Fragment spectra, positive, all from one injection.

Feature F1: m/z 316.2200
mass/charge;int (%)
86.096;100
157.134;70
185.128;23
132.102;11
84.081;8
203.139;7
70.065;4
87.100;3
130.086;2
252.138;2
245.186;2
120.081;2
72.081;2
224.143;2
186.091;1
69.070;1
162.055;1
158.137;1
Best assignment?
Small ions: 132.102 C6H14NO2+, 86.096 C5H12N+, 84.081 C5H10N+. Possible markers: 86.096 (leucine or isoleucine immonium). No confident formula. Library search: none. It comes off at 163 s.

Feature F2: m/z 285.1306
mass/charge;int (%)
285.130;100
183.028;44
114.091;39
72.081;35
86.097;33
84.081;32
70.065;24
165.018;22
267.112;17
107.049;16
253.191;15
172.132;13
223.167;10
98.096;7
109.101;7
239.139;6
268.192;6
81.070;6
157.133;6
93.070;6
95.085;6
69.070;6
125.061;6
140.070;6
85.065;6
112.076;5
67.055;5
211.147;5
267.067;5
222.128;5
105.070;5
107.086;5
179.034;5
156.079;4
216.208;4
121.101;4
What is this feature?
Small ions: 121.101 C9H13+, 114.091 C6H12NO+, 112.076 C6H10NO+, 109.101 C8H13+, 107.086 C8H11+, 107.049 C7H7O+, 105.070 C8H9+, 98.096 C6H12N+, 95.085 C7H11+, 93.070 C7H9+, 86.097 C5H12N+, 85.065 C5H9O+, 84.081 C5H10N+, 81.070 C6H9+, 72.081 C4H10N+, 70.065 C4H8N+, 69.070 C5H9+, 67.055 C5H7+. Possible markers: 86.097 (leucine or isoleucine immonium), 84.081 (lysine or pipecolate immonium), 70.065 (proline immonium). No confident formula. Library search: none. It comes off at 175 s.

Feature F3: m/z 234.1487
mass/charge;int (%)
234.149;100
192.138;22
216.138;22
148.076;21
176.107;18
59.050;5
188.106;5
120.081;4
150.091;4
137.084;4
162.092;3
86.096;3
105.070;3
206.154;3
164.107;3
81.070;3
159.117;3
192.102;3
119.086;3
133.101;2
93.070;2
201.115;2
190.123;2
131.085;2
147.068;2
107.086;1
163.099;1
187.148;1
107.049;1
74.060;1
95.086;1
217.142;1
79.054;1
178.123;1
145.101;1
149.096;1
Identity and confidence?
Ion formula C14H20NO2+; adduct and structure open. This scan alone may not settle the call. It comes off at 198 s.
Fragment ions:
  234.149 C14H20NO2+ precursor
  216.138 C14H18NO+
  206.154 C13H20NO+
  201.115 C13H15NO+•
  192.138 C12H18NO+
  192.102 C11H14NO2+
  190.123 C12H16NO+
  188.106 C12H14NO+
  178.123 C11H16NO+
  176.107 C11H14NO+
  164.107 C10H14NO+
  162.092 C10H12NO+
  159.117 C12H15+
  150.091 C9H12NO+
  149.096 C10H13O+
  148.076 C9H10NO+
  145.101 C11H13+
  137.084 C8H11NO+•
  133.101 C10H13+
  131.085 C10H11+
  120.081 C8H10N+
  119.086 C9H11+
  107.086 C8H11+
  107.049 C7H7O+
  105.070 C8H9+
  95.086 C7H11+
  93.070 C7H9+
  86.096 C5H12N+
  81.070 C6H9+
  79.054 C6H7+
  74.060 C3H8NO+
  59.050 C3H7O+

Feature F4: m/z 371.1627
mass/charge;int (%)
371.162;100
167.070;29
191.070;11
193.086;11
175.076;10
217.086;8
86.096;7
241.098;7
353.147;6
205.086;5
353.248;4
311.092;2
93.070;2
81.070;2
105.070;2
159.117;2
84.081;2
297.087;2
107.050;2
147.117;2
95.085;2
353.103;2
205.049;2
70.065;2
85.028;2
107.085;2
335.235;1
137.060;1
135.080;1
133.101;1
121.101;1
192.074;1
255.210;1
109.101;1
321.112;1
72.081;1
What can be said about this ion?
Small ions: 159.117 C12H15+, 147.117 C11H15+, 107.085 C8H11+, 107.050 C7H7O+, 105.070 C8H9+, 95.085 C7H11+, 93.070 C7H9+, 86.096 C5H12N+, 85.028 C4H5O2+, 84.081 C5H10N+, 81.070 C6H9+, 70.065 C4H8N+. Possible markers: 86.096 (leucine or isoleucine immonium). Candidate ion formulas, none certain: C17H27N2O5S+ (76% of fragment height). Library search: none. It comes off at 204 s.

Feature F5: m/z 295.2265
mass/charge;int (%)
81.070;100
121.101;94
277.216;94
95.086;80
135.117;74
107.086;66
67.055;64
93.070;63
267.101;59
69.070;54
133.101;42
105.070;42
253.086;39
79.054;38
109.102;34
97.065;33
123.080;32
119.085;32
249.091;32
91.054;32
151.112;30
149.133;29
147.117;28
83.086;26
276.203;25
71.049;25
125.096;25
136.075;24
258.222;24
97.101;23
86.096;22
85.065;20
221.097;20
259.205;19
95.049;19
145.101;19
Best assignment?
Precursor loses H2O to 277.216, 2 H2O to 259.205. Small ions: 151.112 C10H15O+, 149.133 C11H17+, 147.117 C11H15+, 135.117 C10H15+, 133.101 C10H13+, 125.096 C8H13O+, 123.080 C8H11O+, 121.101 C9H13+, 119.085 C9H11+, 109.102 C8H13+, 107.086 C8H11+, 105.070 C8H9+, 97.101 C7H13+, 97.065 C6H9O+, 95.086 C7H11+, 95.049 C6H7O+, 93.070 C7H9+, 91.054 C7H7+, 86.096 C5H12N+, 85.065 C5H9O+, 83.086 C6H11+, 81.070 C6H9+, 79.054 C6H7+, 71.049 C4H7O+, 69.070 C5H9+, 67.055 C5H7+. Possible markers: 91.054 (benzyl or tropylium), 86.096 (leucine or isoleucine immonium). No confident formula. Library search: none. It comes off at 210 s.

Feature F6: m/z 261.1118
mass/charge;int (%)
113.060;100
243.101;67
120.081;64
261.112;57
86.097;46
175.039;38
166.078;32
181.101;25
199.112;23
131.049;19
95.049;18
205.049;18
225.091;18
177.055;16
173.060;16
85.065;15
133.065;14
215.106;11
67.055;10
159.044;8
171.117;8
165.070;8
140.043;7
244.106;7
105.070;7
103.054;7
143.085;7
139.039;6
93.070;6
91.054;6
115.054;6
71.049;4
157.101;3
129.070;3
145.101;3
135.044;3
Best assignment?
Precursor loses H2O to 243.101, 2 H2O to 225.091, CH2O2 to 215.106, C4H8 to 205.049. Small ions: 171.117 C13H15+, 143.085 C11H11+, 139.039 C7H7O3+, 120.081 C8H10N+, 115.054 C9H7+, 113.060 C6H9O2+, 105.070 C8H9+, 103.054 C8H7+, 95.049 C6H7O+, 93.070 C7H9+, 91.054 C7H7+, 86.097 C5H12N+, 85.065 C5H9O+, 67.055 C5H7+. Possible markers: 120.081 (phenylalanine immonium), 86.097 (leucine or isoleucine immonium). No confident formula. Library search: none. It comes off at 211 s.

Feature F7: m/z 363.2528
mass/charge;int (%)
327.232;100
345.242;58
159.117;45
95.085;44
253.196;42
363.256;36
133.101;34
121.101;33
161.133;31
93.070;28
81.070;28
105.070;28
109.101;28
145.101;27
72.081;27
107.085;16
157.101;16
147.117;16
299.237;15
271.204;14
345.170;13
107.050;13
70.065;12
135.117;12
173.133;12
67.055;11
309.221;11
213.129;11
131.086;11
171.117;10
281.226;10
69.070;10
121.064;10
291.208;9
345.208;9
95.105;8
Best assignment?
Precursor loses H2O to 345.242, 2 H2O to 327.232, 3 H2O to 309.221, CH2O2 + H2O to 299.237. Small ions: 173.133 C13H17+, 171.117 C13H15+, 161.133 C12H17+, 159.117 C12H15+, 157.101 C12H13+, 147.117 C11H15+, 145.101 C11H13+, 135.117 C10H15+, 133.101 C10H13+, 131.086 C10H11+, 121.101 C9H13+, 121.064 C8H9O+, 109.101 C8H13+, 107.085 C8H11+, 107.050 C7H7O+, 105.070 C8H9+, 95.085 C7H11+, 93.070 C7H9+, 81.070 C6H9+, 72.081 C4H10N+, 70.065 C4H8N+, 69.070 C5H9+, 67.055 C5H7+. No confident formula. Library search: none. It comes off at 250 s.

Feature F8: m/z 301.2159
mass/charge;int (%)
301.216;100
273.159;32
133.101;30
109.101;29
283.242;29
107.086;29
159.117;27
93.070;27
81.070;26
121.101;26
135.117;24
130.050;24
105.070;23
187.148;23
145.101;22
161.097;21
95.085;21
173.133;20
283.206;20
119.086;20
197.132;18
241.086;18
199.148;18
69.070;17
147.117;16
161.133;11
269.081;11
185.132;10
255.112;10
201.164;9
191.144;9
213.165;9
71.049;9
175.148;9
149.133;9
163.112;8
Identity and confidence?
Precursor loses H2O to 283.206. Small ions: 173.133 C13H17+, 163.112 C11H15O+, 161.133 C12H17+, 159.117 C12H15+, 149.133 C11H17+, 147.117 C11H15+, 145.101 C11H13+, 135.117 C10H15+, 133.101 C10H13+, 121.101 C9H13+, 119.086 C9H11+, 109.101 C8H13+, 107.086 C8H11+, 105.070 C8H9+, 95.085 C7H11+, 93.070 C7H9+, 81.070 C6H9+, 71.049 C4H7O+, 69.070 C5H9+. No confident formula. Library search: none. It comes off at 250 s.

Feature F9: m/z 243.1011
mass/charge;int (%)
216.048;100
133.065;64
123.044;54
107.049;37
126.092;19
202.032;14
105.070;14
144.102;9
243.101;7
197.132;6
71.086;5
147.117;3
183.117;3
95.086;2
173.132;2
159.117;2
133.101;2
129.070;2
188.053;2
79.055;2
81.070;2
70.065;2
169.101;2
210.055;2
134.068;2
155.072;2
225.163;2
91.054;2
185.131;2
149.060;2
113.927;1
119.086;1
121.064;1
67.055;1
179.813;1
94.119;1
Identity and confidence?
Likely Equol, Oc1ccc(C2COc3cc(O)ccc3C2)cc1 (C15H14O3, [M+H]+). Class: Isoflavonoids. It comes off at 252 s.
Fragment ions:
  243.101 C15H15O3+ precursor
  133.065 C9H9O+
  123.044 C7H7O2+
  107.049 C7H7O+ hydroxybenzyl
  105.070 C8H9+
Candidates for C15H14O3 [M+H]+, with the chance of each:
  Equol, Oc1ccc(C2COc3cc(O)ccc3C2)cc1 0.82
  other 0.18

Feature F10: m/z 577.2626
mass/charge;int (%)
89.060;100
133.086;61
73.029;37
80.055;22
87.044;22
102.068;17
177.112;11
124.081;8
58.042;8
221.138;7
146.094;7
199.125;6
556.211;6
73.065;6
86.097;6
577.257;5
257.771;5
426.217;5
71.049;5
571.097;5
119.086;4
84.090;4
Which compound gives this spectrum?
Small ions: 133.086 C6H13O3+, 89.060 C4H9O2+, 87.044 C4H7O2+, 86.097 C5H12N+, 73.065 C4H9O+, 73.029 C3H5O2+. Possible markers: 133.086 (polyethylene glycol unit), 89.060 (polyethylene glycol unit). No confident formula. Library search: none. It comes off at 264 s.

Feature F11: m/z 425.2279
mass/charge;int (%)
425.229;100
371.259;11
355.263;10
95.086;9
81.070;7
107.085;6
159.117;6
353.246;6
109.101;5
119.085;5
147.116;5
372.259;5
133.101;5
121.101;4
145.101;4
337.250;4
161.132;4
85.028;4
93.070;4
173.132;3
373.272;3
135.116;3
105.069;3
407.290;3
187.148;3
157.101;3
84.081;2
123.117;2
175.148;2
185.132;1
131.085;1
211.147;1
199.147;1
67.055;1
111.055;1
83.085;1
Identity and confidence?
Small ions: 173.132 C13H17+, 159.117 C12H15+, 157.101 C12H13+, 147.116 C11H15+, 145.101 C11H13+, 135.116 C10H15+, 133.101 C10H13+, 131.085 C10H11+, 123.117 C9H15+, 121.101 C9H13+, 119.085 C9H11+, 111.055 C5H7N2O+, 109.101 C8H13+, 107.085 C8H11+, 105.069 C8H9+, 95.086 C7H11+, 93.070 C7H9+, 85.028 C4H5O2+, 84.081 C5H10N+, 83.085 C6H11+, 81.070 C6H9+, 67.055 C5H7+. Possible markers: 84.081 (lysine or pipecolate immonium). No confident formula. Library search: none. It comes off at 271 s.

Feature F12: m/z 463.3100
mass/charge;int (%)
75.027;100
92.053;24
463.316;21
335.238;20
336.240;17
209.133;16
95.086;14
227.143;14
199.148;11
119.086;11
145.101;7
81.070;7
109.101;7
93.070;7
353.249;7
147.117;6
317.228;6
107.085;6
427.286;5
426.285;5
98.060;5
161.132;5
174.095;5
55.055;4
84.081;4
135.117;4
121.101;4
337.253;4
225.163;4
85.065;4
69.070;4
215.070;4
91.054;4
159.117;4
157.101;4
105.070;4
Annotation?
Small ions: 147.117 C11H15+, 145.101 C11H13+, 119.086 C9H11+, 109.101 C8H13+, 107.085 C8H11+, 95.086 C7H11+, 93.070 C7H9+, 81.070 C6H9+. No confident formula. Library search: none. It comes off at 276 s.

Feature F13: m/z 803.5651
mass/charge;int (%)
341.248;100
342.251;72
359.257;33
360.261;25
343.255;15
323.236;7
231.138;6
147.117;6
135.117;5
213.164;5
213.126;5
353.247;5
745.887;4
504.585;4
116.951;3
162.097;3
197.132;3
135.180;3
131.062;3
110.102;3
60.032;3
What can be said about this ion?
Small ions: 147.117 C11H15+, 135.117 C10H15+. No confident formula. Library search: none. It comes off at 276 s.

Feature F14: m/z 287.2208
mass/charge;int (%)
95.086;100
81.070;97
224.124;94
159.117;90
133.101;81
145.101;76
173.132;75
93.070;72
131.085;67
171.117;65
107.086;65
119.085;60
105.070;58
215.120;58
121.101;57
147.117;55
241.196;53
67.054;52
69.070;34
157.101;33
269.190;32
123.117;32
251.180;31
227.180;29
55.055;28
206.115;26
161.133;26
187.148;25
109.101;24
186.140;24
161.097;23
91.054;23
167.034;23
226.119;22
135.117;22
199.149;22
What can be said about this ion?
Small ions: 123.117 C9H15+, 109.101 C8H13+, 95.086 C7H11+, 81.070 C6H9+, 69.070 C5H9+, 67.054 C5H7+, 55.055 C4H7+. No confident formula. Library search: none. It comes off at 282 s.

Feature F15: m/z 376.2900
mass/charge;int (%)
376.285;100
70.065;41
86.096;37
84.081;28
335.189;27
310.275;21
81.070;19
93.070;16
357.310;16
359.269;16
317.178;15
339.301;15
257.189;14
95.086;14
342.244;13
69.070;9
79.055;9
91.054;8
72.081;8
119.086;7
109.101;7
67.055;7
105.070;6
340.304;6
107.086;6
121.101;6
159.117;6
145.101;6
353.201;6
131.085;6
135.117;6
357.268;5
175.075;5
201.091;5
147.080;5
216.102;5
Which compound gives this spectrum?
Small ions: 159.117 C12H15+, 145.101 C11H13+, 135.117 C10H15+, 121.101 C9H13+, 119.086 C9H11+, 109.101 C8H13+, 107.086 C8H11+, 105.070 C8H9+, 95.086 C7H11+, 93.070 C7H9+, 91.054 C7H7+, 86.096 C5H12N+, 84.081 C5H10N+, 81.070 C6H9+, 79.055 C6H7+, 72.081 C4H10N+, 70.065 C4H8N+, 69.070 C5H9+, 67.055 C5H7+. Possible markers: 91.054 (benzyl or tropylium), 86.096 (leucine or isoleucine immonium), 84.081 (lysine or pipecolate immonium). No confident formula. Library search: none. It comes off at 288 s.

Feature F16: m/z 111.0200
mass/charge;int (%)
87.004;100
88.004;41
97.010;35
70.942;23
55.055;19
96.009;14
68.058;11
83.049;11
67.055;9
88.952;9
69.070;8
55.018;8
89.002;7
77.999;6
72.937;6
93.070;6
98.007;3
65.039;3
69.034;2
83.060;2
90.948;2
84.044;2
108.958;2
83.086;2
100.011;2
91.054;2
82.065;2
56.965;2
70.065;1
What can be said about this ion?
Small ions: 55.018 C3H3O+. No confident formula. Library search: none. It comes off at 317 s.

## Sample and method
Species: Homo sapiens
Instrument: Q Exactive
Preparation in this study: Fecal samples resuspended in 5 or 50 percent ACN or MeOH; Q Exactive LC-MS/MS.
Material: feces
Extract: 50% methanol
Data set: Fecal characterization test dataset
